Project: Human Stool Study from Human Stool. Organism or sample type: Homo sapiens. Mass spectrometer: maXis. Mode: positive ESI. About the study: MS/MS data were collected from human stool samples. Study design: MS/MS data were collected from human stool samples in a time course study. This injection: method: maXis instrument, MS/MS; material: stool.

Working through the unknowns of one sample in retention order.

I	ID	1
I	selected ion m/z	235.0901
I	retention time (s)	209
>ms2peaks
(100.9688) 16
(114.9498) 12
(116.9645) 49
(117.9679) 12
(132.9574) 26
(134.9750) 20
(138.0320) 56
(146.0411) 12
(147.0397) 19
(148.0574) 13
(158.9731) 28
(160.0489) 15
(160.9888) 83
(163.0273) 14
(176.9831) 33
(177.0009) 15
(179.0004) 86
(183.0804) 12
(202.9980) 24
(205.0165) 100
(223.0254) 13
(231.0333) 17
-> Reads as iron adduct ion (FeC11H19N2+).

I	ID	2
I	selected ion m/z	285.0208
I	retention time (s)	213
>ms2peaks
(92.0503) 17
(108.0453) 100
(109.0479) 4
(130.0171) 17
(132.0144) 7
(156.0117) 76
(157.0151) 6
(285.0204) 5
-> [M+H]+ of C10H9ClN4O2S, probably Sulfachloropyridazine, Nc1ccc(S(=O)(=O)Nc2ccc(Cl)nn2)cc1. Likely class: Benzene and substituted derivatives.
Chance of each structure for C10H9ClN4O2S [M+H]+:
- Sulfachloropyridazine, Nc1ccc(S(=O)(=O)Nc2ccc(Cl)nn2)cc1 0.87
- Sulfaclozine, Nc1ccc(S(=O)(=O)Nc2cncc(Cl)n2)cc1 0.04
- none of these 0.09
Peaks:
- 285.0204 C10H10ClN4O2S+ precursor
- 156.0117 C6H6NO2S+ from *S(=O)(=O)c1ccc(N)cc1
- 130.0171 C4H5ClN3+ from *Nc1ccc(Cl)nn1
- 108.0453 C6H6NO+
- 92.0503 C6H6N+ from *c1ccc(N)cc1

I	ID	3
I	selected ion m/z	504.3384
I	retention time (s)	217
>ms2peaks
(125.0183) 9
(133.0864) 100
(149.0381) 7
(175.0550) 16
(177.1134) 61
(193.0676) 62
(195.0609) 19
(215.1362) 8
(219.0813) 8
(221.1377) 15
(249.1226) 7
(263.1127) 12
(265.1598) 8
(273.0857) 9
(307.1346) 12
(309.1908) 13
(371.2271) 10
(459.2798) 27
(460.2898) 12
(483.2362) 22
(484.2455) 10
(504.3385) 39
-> Tentative composition C22H50NO11+. This spectrum alone may not be enough to confirm it.
Peaks:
- 504.3385 C22H50NO11+ precursor
- 459.2798 C20H43O11+
- 371.2271 C16H35O9+
- 265.1598 C19H21O+
- 263.1127 C11H19O7+
- 221.1377 C10H21O5+
- 177.1134 C8H17O4+
- 133.0864 C6H13O3+

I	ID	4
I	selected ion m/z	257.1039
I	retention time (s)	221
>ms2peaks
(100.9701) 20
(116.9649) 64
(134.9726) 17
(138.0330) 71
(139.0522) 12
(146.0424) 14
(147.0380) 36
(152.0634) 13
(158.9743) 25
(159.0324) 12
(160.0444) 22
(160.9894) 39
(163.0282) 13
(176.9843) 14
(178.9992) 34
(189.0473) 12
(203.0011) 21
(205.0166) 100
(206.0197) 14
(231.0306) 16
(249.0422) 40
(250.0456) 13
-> Likely metal adduct ion.

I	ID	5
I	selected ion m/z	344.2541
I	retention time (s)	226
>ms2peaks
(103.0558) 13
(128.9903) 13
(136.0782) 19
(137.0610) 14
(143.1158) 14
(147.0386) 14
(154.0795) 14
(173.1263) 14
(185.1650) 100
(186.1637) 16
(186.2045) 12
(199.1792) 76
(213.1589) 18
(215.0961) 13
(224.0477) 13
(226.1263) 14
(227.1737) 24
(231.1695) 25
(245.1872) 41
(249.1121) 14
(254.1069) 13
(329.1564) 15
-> Tentative composition C17H34N3O4+.
Chance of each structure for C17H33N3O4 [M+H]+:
- Val-Ile-Leu, CCC(C)C(NC(=O)C(N)C(C)C)C(=O)NC(CC(C)C)C(=O)O 0.05
- Ile-Ile-Val, CCC(C)C(N)C(=O)NC(C(=O)NC(C(=O)O)C(C)C)C(C)CC 0.04
- Val-Leu-Ile, CCC(C)C(NC(=O)C(CC(C)C)NC(=O)C(N)C(C)C)C(=O)O 0.03
- none of these 0.88
Peaks:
- 245.1872 C12H25N2O3+
- 231.1695 C11H23N2O3+
- 227.1737 C12H23N2O2+
- 213.1589 C11H21N2O2+
- 199.1792 C11H23N2O+
- 185.1650 C10H21N2O+
- 147.0386 C4H7N2O4+
- 137.0610 C8H9O2+
- 103.0558 C8H7+

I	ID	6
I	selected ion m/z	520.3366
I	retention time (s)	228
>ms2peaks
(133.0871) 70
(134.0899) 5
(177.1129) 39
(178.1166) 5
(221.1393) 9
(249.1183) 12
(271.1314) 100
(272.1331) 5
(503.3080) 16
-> [M+NH4]+ of C22H46O12, probably undecaethylene glycol, OCCOCCOCCOCCOCCOCCOCCOCCOCCOCCOCCO. A better scan would help confirm this.
Chance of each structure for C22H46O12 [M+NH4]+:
- undecaethylene glycol, OCCOCCOCCOCCOCCOCCOCCOCCOCCOCCOCCO 0.78
- none of these 0.22
Peaks:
- 503.3080 C22H47O12+
- 271.1314 C17H19O3+
- 221.1393 C10H21O5+ from *CCOCCOCCOCCOCCO
- 177.1129 C8H17O4+ from *CCOCCOCCOCCO
- 133.0871 C6H13O3+ from *CCOCCOCCO

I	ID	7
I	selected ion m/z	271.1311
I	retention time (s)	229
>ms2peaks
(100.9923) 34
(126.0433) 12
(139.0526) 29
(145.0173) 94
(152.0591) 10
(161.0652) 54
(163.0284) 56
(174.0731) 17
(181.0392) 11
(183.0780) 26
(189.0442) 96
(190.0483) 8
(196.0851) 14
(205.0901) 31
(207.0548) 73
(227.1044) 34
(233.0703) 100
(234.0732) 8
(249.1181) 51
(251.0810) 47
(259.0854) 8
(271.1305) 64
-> Reads as calcium adduct ion (CaC9H24N2O3Na+).

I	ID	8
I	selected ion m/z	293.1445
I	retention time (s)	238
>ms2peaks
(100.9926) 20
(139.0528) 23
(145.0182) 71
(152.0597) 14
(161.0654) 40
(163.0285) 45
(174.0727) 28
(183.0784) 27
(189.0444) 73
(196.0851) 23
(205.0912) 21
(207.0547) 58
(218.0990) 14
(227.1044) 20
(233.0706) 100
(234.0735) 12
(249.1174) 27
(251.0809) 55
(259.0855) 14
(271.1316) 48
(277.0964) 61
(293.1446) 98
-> Reads as calcium adduct ion (CaC15H25O3+).

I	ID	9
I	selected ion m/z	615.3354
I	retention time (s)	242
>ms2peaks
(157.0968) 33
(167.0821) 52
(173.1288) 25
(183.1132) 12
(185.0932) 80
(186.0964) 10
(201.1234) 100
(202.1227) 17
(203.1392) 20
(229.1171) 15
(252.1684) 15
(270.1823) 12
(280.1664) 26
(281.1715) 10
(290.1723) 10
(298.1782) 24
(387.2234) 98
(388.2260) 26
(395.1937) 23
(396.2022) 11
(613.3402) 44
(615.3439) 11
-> Likely formula C27H46N6O10 ([M+H]+, ion C27H47N6O10+).
Peaks:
- 203.1392 C9H19N2O3+
- 202.1227 C13H16NO+
- 201.1234 C9H17N2O3+
- 185.0932 C8H13N2O3+
- 183.1132 C9H15N2O2+
- 173.1288 C8H17N2O2+
- 167.0821 C8H11N2O2+
- 157.0968 C7H13N2O2+

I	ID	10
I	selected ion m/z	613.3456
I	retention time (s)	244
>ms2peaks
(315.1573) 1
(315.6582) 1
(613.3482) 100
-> [M+Na]+ of C26H54O14, probably HO-PEG13-OH, OCCOCCOCCOCCOCCOCCOCCOCCOCCOCCOCCOCCOCCO. This ion alone may not settle the call.

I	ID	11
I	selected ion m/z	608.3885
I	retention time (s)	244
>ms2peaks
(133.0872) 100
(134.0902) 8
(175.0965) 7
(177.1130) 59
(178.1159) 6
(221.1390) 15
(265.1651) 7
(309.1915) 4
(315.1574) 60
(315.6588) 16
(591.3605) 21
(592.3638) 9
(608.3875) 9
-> [M+NH4]+ of C26H54O14, probably HO-PEG13-OH, OCCOCCOCCOCCOCCOCCOCCOCCOCCOCCOCCOCCOCCO. Likely class: Organooxygen compounds.
Chance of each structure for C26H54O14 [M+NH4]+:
- HO-PEG13-OH, OCCOCCOCCOCCOCCOCCOCCOCCOCCOCCOCCOCCOCCO 0.74
- none of these 0.26
Peaks:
- 608.3875 C26H58NO14+ precursor
- 591.3605 C26H55O14+
- 315.1574 C19H23O4+
- 309.1915 C14H29O7+ from *CCOCCOCCOCCOCCOCCOCCO
- 265.1651 C12H25O6+ from *CCOCCOCCOCCOCCOCCO
- 221.1390 C10H21O5+ from *CCOCCOCCOCCOCCO
- 177.1130 C8H17O4+ from *CCOCCOCCOCCO
- 175.0965 C8H15O4+
- 133.0872 C6H13O3+ from *CCOCCOCCO

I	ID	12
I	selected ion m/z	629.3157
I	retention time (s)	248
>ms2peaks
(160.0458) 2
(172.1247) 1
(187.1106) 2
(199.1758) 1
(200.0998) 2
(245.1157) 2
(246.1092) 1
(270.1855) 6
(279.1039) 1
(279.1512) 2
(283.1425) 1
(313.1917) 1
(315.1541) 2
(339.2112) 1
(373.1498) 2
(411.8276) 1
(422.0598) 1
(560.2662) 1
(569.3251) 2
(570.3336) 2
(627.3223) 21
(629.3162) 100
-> Tentative composition C26H54KO14+. This ion alone may not settle the call.

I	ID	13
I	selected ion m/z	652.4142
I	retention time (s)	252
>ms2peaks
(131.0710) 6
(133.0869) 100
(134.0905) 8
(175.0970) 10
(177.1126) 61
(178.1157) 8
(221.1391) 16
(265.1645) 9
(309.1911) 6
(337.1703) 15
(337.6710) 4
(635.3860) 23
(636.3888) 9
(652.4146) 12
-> [M+NH4]+ of C28H58O15, probably HO-PEG14-OH, OCCOCCOCCOCCOCCOCCOCCOCCOCCOCCOCCOCCOCCOCCO. A better scan would help confirm this.
Chance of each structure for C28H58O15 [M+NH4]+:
- HO-PEG14-OH, OCCOCCOCCOCCOCCOCCOCCOCCOCCOCCOCCOCCOCCOCCO 0.76
- none of these 0.24
Peaks:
- 652.4146 C28H62NO15+ precursor
- 635.3860 C28H59O15+
- 309.1911 C14H29O7+ from *CCOCCOCCOCCOCCOCCOCCO
- 265.1645 C12H25O6+ from *CCOCCOCCOCCOCCOCCO
- 221.1391 C10H21O5+ from *CCOCCOCCOCCOCCO
- 177.1126 C8H17O4+ from *CCOCCOCCOCCO
- 175.0970 C8H15O4+
- 133.0869 C6H13O3+ from *CCOCCOCCO
- 131.0710 C6H11O3+

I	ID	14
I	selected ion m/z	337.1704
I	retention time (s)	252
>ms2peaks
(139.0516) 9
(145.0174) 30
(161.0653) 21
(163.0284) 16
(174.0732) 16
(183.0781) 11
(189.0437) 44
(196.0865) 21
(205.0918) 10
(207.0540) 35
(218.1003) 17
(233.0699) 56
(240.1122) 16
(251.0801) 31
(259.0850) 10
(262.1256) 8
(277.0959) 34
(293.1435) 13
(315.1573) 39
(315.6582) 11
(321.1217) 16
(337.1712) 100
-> Reads as calcium adduct ion (CaC17H29O4+).

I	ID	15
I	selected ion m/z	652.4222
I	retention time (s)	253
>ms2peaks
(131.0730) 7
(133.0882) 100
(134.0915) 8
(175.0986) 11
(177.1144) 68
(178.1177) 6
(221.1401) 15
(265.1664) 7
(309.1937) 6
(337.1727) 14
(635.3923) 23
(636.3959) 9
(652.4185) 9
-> Tentative composition C32H62NO12+. This spectrum alone may not be enough to confirm it.
Peaks:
- 265.1664 C12H25O6+
- 221.1401 C10H21O5+

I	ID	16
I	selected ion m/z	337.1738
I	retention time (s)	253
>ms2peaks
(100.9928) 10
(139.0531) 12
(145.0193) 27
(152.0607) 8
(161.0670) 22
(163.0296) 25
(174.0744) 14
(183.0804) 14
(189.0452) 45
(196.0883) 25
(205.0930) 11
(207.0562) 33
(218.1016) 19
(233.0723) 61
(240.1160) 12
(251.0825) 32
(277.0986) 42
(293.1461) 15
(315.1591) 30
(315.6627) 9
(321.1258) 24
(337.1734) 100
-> Reads as calcium adduct ion (CaC17H29O4+).

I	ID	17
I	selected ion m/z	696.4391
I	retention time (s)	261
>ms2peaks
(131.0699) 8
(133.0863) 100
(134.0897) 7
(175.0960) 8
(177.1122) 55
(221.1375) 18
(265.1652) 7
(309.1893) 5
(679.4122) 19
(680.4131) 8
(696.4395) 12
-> [M+NH4]+ of C30H62O16; best candidate, uncertain: HO-PEG15-OH, OCCOCCOCCOCCOCCOCCOCCOCCOCCOCCOCCOCCOCCOCCOCCO. Likely class: Organooxygen compounds.
Chance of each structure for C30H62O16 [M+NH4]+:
- HO-PEG15-OH, OCCOCCOCCOCCOCCOCCOCCOCCOCCOCCOCCOCCOCCOCCOCCO 0.70
- none of these 0.30
Peaks:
- 696.4395 C30H66NO16+ precursor
- 679.4122 C30H63O16+
- 309.1893 C14H29O7+
- 265.1652 C12H25O6+
- 221.1375 C10H21O5+
- 177.1122 C8H17O4+
- 175.0960 C8H15O4+
- 133.0863 C6H13O3+
- 131.0699 C6H11O3+

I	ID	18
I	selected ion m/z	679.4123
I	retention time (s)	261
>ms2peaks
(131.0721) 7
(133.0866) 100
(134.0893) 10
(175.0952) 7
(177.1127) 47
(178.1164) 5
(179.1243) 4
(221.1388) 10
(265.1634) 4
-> Tentative composition C30H63O16+. Likely class: Organooxygen compounds.
Peaks:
- 265.1634 C12H25O6+
- 221.1388 C10H21O5+
- 177.1127 C8H17O4+
- 175.0952 C8H15O4+
- 133.0866 C6H13O3+
- 131.0721 C6H11O3+

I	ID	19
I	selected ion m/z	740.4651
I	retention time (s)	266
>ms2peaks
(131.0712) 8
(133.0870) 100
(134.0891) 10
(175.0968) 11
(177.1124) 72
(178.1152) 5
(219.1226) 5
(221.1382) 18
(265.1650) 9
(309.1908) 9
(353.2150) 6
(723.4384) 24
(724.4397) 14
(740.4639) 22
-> [M+NH4]+ of C32H66O17; best candidate, uncertain: HO-PEG16-OH, OCCOCCOCCOCCOCCOCCOCCOCCOCCOCCOCCOCCOCCOCCOCCOCCO. Likely class: Organooxygen compounds.
Chance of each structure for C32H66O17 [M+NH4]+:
- HO-PEG16-OH, OCCOCCOCCOCCOCCOCCOCCOCCOCCOCCOCCOCCOCCOCCOCCOCCO 0.67
- none of these 0.33
Peaks:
- 740.4639 C32H70NO17+ precursor
- 724.4397 C31H66NO17+
- 723.4384 C32H67O17+
- 309.1908 C14H29O7+
- 265.1650 C12H25O6+
- 221.1382 C10H21O5+
- 219.1226 C10H19O5+
- 177.1124 C8H17O4+
- 175.0968 C8H15O4+
- 133.0870 C6H13O3+
- 131.0712 C6H11O3+

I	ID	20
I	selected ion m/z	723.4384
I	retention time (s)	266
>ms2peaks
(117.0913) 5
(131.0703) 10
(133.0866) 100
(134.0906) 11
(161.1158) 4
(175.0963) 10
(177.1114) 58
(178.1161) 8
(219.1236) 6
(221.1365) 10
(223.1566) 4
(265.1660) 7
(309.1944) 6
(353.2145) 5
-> [M+H]+ of C32H66O17, probably HO-PEG16-OH, OCCOCCOCCOCCOCCOCCOCCOCCOCCOCCOCCOCCOCCOCCOCCOCCO. A better scan would help confirm this.
Chance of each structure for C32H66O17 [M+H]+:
- HO-PEG16-OH, OCCOCCOCCOCCOCCOCCOCCOCCOCCOCCOCCOCCOCCOCCOCCOCCO 0.73
- none of these 0.27
Peaks:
- 309.1944 C14H29O7+ from *CCOCCOCCOCCOCCOCCOCCO
- 265.1660 C12H25O6+ from *CCOCCOCCOCCOCCOCCO
- 223.1566 C10H23O5+ from *CCOCCOCCOCCOCCO
- 221.1365 C10H21O5+ from *CCOCCOCCOCCOCCO
- 219.1236 C10H19O5+
- 177.1114 C8H17O4+ from *CCOCCOCCOCCO
- 175.0963 C8H15O4+
- 161.1158 C8H17O3+
- 133.0866 C6H13O3+ from *CCOCCOCCO
- 131.0703 C6H11O3+
- 117.0913 C6H13O2+

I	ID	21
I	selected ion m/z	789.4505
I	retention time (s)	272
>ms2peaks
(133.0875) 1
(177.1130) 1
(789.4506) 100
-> [M+Na]+ of C34H70O18; a weak lead is HO-PEG17-OH, OCCOCCOCCOCCOCCOCCOCCOCCOCCOCCOCCOCCOCCOCCOCCOCCOCCO or something close to it. This ion alone may not settle the call.
Peaks:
- 789.4506 C34H70NaO18+ precursor
- 177.1130 C8H17O4+
- 133.0875 C6H13O3+

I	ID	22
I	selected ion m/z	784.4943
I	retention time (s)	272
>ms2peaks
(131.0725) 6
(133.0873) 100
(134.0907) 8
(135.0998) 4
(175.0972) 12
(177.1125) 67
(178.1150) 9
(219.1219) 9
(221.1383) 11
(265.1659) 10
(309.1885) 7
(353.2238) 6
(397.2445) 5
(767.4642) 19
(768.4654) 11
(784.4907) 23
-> Likely HO-PEG17-OH, OCCOCCOCCOCCOCCOCCOCCOCCOCCOCCOCCOCCOCCOCCOCCOCCOCCO or a close isomer (C34H70O18, [M+NH4]+). Likely class: Organooxygen compounds.
Chance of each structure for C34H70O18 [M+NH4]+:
- HO-PEG17-OH, OCCOCCOCCOCCOCCOCCOCCOCCOCCOCCOCCOCCOCCOCCOCCOCCOCCO 0.35
- none of these 0.65
Peaks:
- 784.4907 C34H74NO18+ precursor
- 768.4654 C33H70NO18+
- 767.4642 C34H71O18+
- 397.2445 C18H37O9+
- 353.2238 C27H29+
- 265.1659 C12H25O6+
- 221.1383 C10H21O5+
- 219.1219 C10H19O5+
- 177.1125 C8H17O4+
- 175.0972 C8H15O4+
- 135.0998 C6H15O3+
- 133.0873 C6H13O3+
